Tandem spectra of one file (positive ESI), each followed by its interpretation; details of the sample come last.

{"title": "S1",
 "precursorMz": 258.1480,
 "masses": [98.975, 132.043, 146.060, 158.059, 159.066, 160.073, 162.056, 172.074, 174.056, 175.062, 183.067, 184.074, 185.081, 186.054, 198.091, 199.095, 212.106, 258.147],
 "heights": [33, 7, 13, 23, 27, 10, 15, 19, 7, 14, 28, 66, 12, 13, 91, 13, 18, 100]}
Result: Neutral losses: C2H6O to 212.106. No confident formula. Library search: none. tR 311 s.

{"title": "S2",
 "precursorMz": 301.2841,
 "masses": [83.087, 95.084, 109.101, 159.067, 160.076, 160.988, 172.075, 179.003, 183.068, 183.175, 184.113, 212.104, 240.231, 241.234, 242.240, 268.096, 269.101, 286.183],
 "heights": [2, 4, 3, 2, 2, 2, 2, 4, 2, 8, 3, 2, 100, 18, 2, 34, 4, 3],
 "assignment": ["", "", "", "", "", "", "", "", "", "", "", "", "C15H30NO+", "", "", "", "", ""]}
Result: Tentatively lauramidopropyl dimethylamine oxide, CCCCCCCCCCCC(=O)NCCC[N+](C)(C)[O-] or a related isomer (C17H36N2O2, [M+H]+). tR 311 s.
Ranked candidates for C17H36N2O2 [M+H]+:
  lauramidopropyl dimethylamine oxide, CCCCCCCCCCCC(=O)NCCC[N+](C)(C)[O-] 68%
  none of these 32%

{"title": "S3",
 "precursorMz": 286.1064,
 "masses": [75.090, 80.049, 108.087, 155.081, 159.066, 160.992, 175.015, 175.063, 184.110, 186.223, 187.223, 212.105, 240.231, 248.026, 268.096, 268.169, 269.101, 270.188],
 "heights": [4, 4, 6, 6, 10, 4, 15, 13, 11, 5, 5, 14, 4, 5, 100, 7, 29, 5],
 "assignment": ["", "", "", "", "", "", "", "C10H9NO2+•", "", "", "", "C14H14NO+", "", "", "C16H14NO3+", "", "", ""]}
Result: C16H16NO4+; most likely C16H15NO4 as [M+H]+. No structure assigned. Likely class: Coumarins and derivatives. tR 312 s.
Ranked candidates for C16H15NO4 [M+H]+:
  Coumarin 343, O=C(O)c1cc2cc3c4c(c2oc1=O)CCCN4CCC3 46%
  none of these 54%

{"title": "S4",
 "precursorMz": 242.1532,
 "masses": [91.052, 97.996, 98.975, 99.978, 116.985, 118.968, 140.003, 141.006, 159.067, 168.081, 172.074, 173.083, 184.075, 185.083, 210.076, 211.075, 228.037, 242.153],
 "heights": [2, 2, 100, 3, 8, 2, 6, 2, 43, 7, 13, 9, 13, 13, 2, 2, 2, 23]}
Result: The ion is C16H20NO+. tR 313 s.

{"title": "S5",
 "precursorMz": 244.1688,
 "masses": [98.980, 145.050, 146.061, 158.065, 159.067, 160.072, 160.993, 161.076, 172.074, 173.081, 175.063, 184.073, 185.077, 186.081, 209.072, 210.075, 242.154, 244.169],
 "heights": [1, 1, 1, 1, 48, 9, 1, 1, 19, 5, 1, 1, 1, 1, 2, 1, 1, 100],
 "assignment": ["", "", "", "", "C10H9NO+•", "", "", "", "C11H10NO+", "", "", "", "", "", "", "", "", "precursor"]}
Result: C16H22NO+; most likely C16H21NO as [M+H]+. No structure assigned. This scan alone may not settle the call. tR 314 s.
Ranked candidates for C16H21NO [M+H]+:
  HHQ, CCCCCCCc1cc(=O)c2ccccc2[nH]1 18%
  2-(5-methylhexyl)-1H-quinolin-4-one, CC(C)CCCCc1cc(=O)c2ccccc2[nH]1 16%
  none of these 66%

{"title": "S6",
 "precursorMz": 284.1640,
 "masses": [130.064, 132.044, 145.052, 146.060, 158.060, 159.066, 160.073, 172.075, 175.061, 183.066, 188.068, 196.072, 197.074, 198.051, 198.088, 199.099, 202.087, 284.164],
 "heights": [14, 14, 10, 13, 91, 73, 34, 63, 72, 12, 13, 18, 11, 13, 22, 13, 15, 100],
 "assignment": ["C9H8N+", "C8H6NO+", "C9H7NO+•", "C9H8NO+", "C10H8NO+", "", "", "C11H10NO+", "C10H9NO2+•", "C12H9NO+•", "", "", "", "", "", "C13H13NO+•", "", "precursor"]}
Result: C18H22NO2+; most likely C18H21NO2 as [M+H]+. No structure assigned. tR 324 s.
Ranked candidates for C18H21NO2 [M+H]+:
  CCC=CCC=CCCc1cc(O)c2ccccc2[n+]1[O-] (in silico) 11%
  none of these 89%

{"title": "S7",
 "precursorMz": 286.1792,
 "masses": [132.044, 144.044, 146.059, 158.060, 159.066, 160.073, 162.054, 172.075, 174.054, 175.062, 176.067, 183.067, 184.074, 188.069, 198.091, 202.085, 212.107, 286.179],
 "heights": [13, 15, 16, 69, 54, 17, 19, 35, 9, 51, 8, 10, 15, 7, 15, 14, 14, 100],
 "assignment": ["C8H6NO+", "C9H6NO+", "C9H8NO+", "C10H8NO+", "C10H9NO+•", "", "C9H8NO2+", "C11H10NO+", "C10H8NO2+", "C10H9NO2+•", "", "C12H9NO+•", "C12H10NO+", "C11H10NO2+", "C13H12NO+", "C12H12NO2+", "C14H14NO+", "precursor"]}
Result: Tentatively 1-hydroxy-2-(non-1-en-1-yl)quinolin-4-one, CCCCCCCC=Cc1cc(=O)c2ccccc2n1O (C18H23NO2, [M+H]+). Likely class: Quinolines and derivatives. tR 341 s.
Ranked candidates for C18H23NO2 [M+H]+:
  1-hydroxy-2-(non-1-en-1-yl)quinolin-4-one, CCCCCCCC=Cc1cc(=O)c2ccccc2n1O 58%
  CCCCCC=CCc1c(C)c(O)c2ccccc2[n+]1[O-] 17%
  none of these 25%

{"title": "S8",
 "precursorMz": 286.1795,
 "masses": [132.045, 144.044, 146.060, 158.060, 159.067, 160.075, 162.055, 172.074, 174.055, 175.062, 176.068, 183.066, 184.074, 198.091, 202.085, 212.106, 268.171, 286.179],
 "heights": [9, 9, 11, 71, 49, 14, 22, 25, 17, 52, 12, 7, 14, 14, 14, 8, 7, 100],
 "assignment": ["C8H6NO+", "C9H6NO+", "C9H8NO+", "C10H8NO+", "C10H9NO+•", "C10H10NO+", "C9H8NO2+", "C11H10NO+", "C10H8NO2+", "C10H9NO2+•", "", "", "C12H10NO+", "C13H12NO+", "C12H12NO2+", "C14H14NO+", "", "precursor"]}
Result: Tentatively 1-hydroxy-2-(non-1-en-1-yl)quinolin-4-one, CCCCCCCC=Cc1cc(=O)c2ccccc2n1O (C18H23NO2, [M+H]+). Likely class: Quinolines and derivatives. tR 343 s.
Ranked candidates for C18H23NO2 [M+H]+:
  1-hydroxy-2-(non-1-en-1-yl)quinolin-4-one, CCCCCCCC=Cc1cc(=O)c2ccccc2n1O 58%
  CCCCCC=CCc1c(C)c(O)c2ccccc2[n+]1[O-] 17%
  none of these 25%

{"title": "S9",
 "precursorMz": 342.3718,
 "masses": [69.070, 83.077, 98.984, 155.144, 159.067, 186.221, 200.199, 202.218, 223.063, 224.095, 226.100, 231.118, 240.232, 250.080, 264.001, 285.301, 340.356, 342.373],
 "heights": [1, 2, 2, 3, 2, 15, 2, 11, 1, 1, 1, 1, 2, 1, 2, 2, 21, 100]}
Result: Tentative composition C22H48NO+. tR 344 s.

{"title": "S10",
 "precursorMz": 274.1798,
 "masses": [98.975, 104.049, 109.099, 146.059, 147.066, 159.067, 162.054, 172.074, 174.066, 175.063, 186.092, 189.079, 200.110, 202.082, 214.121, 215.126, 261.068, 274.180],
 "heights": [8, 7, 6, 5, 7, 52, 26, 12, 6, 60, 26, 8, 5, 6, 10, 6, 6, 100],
 "assignment": ["", "C7H6N+", "", "C9H8NO+", "", "C10H9NO+•", "C9H8NO2+", "", "C11H10O2+•", "C10H9NO2+•", "", "C11H11NO2+•", "", "", "C14H16NO+", "", "", "precursor"]}
Result: Tentatively 2-n-octyl-4-hydroxyquinoline N-oxide, CCCCCCCCc1cc(O)c2ccccc2[n+]1[O-] (C17H23NO2, [M+H]+). tR 344 s.
Ranked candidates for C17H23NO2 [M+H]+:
  2-n-octyl-4-hydroxyquinoline N-oxide, CCCCCCCCc1cc(O)c2ccccc2[n+]1[O-] 52%
  2-heptyl-1-methoxy-4(1H)-quinolinone, CCCCCCCc1cc(=O)c2ccccc2n1OC 15%
  none of these 33%

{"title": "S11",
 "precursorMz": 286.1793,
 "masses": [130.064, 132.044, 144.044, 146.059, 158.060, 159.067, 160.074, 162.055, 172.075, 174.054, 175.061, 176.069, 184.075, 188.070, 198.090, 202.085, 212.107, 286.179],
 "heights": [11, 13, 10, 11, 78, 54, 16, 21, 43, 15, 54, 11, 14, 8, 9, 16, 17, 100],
 "assignment": ["C9H8N+", "C8H6NO+", "C9H6NO+", "C9H8NO+", "C10H8NO+", "C10H9NO+•", "C10H10NO+", "C9H8NO2+", "C11H10NO+", "C10H8NO2+", "C10H9NO2+•", "C10H10NO2+", "C12H10NO+", "C11H10NO2+", "C13H12NO+", "C12H12NO2+", "C14H14NO+", "precursor"]}
Result: Tentatively 1-hydroxy-2-(non-1-en-1-yl)quinolin-4-one, CCCCCCCC=Cc1cc(=O)c2ccccc2n1O (C18H23NO2, [M+H]+). Likely class: Quinolines and derivatives. tR 345 s.
Ranked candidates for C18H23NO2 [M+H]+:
  1-hydroxy-2-(non-1-en-1-yl)quinolin-4-one, CCCCCCCC=Cc1cc(=O)c2ccccc2n1O 58%
  CCCCCC=CCc1c(C)c(O)c2ccccc2[n+]1[O-] 17%
  none of these 25%

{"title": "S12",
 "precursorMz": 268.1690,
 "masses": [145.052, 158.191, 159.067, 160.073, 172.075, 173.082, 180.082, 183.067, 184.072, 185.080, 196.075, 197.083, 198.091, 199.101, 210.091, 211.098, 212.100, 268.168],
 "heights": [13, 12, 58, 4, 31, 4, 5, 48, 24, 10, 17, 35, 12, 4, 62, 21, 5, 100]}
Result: Formula candidates: C18H22NO+ (67% of fragment height). Top candidate: [M+H]+ of C18H21NO. Under C18H22NO+: main product ions: 210.091 C14H12NO+, 198.091 C13H12NO+, 196.075 C13H10NO+, 172.075 C11H10NO+. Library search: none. tR 345 s.

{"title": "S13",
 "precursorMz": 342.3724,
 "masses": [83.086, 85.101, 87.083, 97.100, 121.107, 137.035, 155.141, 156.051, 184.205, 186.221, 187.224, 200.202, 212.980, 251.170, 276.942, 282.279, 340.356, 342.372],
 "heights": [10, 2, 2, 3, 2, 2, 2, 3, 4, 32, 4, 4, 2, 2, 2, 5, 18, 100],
 "assignment": ["C6H11+", "C6H13+", "", "C7H13+", "", "", "", "", "C12H26N+", "C12H28N+", "", "", "", "", "", "", "", "precursor"]}
Result: Tentative composition C22H48NO+. This scan alone may not settle the call. tR 346 s.

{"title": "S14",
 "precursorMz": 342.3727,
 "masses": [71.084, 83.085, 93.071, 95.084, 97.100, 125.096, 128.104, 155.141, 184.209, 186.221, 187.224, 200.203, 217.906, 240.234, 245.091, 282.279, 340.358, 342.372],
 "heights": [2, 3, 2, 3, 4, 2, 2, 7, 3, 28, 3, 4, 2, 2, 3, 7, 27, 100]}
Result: Tentative composition C22H48NO+. This scan alone may not settle the call. tR 347 s.

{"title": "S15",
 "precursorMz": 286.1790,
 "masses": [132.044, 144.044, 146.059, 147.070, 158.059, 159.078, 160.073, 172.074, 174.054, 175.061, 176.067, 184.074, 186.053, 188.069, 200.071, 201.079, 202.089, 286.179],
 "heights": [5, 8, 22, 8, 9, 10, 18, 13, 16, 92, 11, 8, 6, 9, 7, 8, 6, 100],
 "assignment": ["C8H6NO+", "C9H6NO+", "C9H8NO+", "", "C10H8NO+", "", "", "", "C10H8NO2+", "C10H9NO2+•", "", "C12H10NO+", "C11H8NO2+", "C11H10NO2+", "C12H10NO2+", "", "", "precursor"]}
Result: Tentatively 1-hydroxy-2-(non-1-en-1-yl)quinolin-4-one, CCCCCCCC=Cc1cc(=O)c2ccccc2n1O (C18H23NO2, [M+H]+). tR 355 s.
Ranked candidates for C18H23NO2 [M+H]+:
  1-hydroxy-2-(non-1-en-1-yl)quinolin-4-one, CCCCCCCC=Cc1cc(=O)c2ccccc2n1O 57%
  CCCCCC=CCc1c(C)c(O)c2ccccc2[n+]1[O-] 13%
  none of these 30%

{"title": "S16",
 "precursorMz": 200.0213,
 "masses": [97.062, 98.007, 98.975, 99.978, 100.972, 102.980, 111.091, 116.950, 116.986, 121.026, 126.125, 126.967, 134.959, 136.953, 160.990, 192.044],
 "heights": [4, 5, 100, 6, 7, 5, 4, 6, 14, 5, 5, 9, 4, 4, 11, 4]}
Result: Likely inorganic or metal-containing ion. tR 362 s.

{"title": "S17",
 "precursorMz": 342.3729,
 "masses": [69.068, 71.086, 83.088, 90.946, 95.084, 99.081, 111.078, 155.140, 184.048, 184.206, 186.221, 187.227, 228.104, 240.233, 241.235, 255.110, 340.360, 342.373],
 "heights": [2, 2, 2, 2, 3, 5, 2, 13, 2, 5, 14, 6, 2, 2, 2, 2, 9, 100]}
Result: Tentative composition C22H48NO+. This scan alone may not settle the call. tR 365 s.

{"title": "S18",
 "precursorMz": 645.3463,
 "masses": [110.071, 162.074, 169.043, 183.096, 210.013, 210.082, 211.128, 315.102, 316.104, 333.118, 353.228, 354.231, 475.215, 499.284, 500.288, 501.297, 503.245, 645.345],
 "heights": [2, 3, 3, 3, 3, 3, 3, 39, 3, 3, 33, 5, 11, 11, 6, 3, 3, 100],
 "assignment": ["", "", "", "", "", "", "", "", "", "C14H21O9+", "", "", "", "C24H44NaO9+", "", "", "", "precursor"]}
Result: C30H54NaO13+; most likely C30H54O13 as [M+Na]+. No structure assigned. tR 366 s.
Ranked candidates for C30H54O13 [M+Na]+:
  CCCCCCCC(CC(=O)O)OC(=O)CC(CCCCC)OC1OC(C)C(O)C(O)C1OC1OC(C)C(O)C(O)C1O 39%
  CCCCCCCC(CC(=O)OC(CCCCC)CC(=O)O)OC1OC(C)C(O)C(O)C1OC1OC(C)C(O)C(O)C1O 5%
  none of these 56%

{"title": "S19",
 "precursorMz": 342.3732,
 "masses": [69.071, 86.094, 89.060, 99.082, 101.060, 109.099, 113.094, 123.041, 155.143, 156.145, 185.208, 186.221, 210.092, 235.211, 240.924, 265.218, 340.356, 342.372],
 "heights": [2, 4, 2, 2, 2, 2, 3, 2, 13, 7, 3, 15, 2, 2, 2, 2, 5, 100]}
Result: Tentative composition C22H48NO+. This scan alone may not settle the call. tR 368 s.

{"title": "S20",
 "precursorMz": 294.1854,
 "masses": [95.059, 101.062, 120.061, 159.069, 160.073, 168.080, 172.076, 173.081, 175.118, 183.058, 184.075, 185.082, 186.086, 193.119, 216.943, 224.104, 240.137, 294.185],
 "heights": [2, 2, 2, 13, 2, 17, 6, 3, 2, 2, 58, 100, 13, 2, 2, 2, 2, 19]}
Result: Formula candidates: C20H24NO+ (51% of fragment height). Top candidate: [M+H]+ of C20H23NO. Under C20H24NO+: main product ions: 184.075 C12H10NO+, 172.076 C11H10NO+, 168.080 C12H10N+. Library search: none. tR 371 s.

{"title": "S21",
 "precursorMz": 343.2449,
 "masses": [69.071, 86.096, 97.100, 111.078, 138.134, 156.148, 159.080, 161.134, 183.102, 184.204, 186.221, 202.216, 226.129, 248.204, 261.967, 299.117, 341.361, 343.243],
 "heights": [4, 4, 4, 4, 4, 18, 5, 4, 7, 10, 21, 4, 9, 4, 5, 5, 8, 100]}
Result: By mass alone: 97.100 C7H13+, 86.096 C5H12N+. Commonly read as 86.096 (leucine or isoleucine immonium), though other structures fit. No confident formula. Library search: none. tR 373 s.

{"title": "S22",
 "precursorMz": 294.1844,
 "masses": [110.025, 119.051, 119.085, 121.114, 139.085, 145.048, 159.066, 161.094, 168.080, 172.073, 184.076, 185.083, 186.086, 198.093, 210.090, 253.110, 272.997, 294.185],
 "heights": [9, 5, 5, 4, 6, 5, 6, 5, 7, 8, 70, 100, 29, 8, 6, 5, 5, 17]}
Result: Formula candidates: C20H24NO+ (44% of fragment height). Top candidate: [M+H]+ of C20H23NO. Under C20H24NO+: main product ions: 210.090 C14H12NO+, 184.076 C12H10NO+, 168.080 C12H10N+, 161.094 C11H13O+, 119.085 C9H11+. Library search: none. tR 373 s.

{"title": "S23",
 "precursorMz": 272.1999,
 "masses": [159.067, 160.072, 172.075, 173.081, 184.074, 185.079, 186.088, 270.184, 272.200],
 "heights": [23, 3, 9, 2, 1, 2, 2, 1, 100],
 "assignment": ["C10H9NO+•", "", "C11H10NO+", "", "", "", "", "", "precursor"]}
Result: Likely 2-Nonylquinolin-4(1h)-One, CCCCCCCCCc1cc(=O)c2ccccc2[nH]1 or a close isomer (C18H25NO, [M+H]+). Likely class: Quinolines and derivatives. tR 376 s.
Ranked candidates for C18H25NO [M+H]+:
  2-Nonylquinolin-4(1h)-One, CCCCCCCCCc1cc(=O)c2ccccc2[nH]1 33%
  3-methyl-2-octyl-1H-quinolin-4-one, CCCCCCCCc1[nH]c2ccccc2c(=O)c1C 4%
  none of these 63%

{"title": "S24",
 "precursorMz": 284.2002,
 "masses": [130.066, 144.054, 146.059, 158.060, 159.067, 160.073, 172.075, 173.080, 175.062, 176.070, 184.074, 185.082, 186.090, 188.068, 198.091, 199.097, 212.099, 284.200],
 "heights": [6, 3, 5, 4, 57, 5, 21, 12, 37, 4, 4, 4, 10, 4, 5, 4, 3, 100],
 "assignment": ["C9H8N+", "", "C9H8NO+", "C10H8NO+", "C10H9NO+•", "", "C11H10NO+", "", "", "", "C12H10NO+", "", "C12H12NO+", "", "C13H12NO+", "", "", "precursor"]}
Result: C19H26NO+; most likely C19H25NO as [M+H]+. No structure assigned. Likely class: Quinolines and derivatives. tR 377 s.
Ranked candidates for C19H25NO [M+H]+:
  CCCCCCCC=CCc1cc(=O)c2ccccc2[nH]1 (in silico) 10%
  none of these 90%

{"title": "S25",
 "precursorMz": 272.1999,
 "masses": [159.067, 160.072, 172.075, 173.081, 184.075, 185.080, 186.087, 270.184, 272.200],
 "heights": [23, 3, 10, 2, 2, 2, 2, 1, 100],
 "assignment": ["C10H9NO+•", "", "C11H10NO+", "", "", "", "", "", "precursor"]}
Result: Likely 2-Nonylquinolin-4(1h)-One, CCCCCCCCCc1cc(=O)c2ccccc2[nH]1 or a close isomer (C18H25NO, [M+H]+). Likely class: Quinolines and derivatives. tR 377 s.
Ranked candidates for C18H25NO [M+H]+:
  2-Nonylquinolin-4(1h)-One, CCCCCCCCCc1cc(=O)c2ccccc2[nH]1 33%
  3-methyl-2-octyl-1H-quinolin-4-one, CCCCCCCCc1[nH]c2ccccc2c(=O)c1C 4%
  none of these 63%

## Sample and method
Sample origin: Pseudomonas aeruginosa
MS platform: impact
Sample: porcine gastric mucin % w/v: 2; setting: static 24-well plate, 37 C; strain: PAO1; medium: SDSU artificial sputum medium; time: 72 h
Title: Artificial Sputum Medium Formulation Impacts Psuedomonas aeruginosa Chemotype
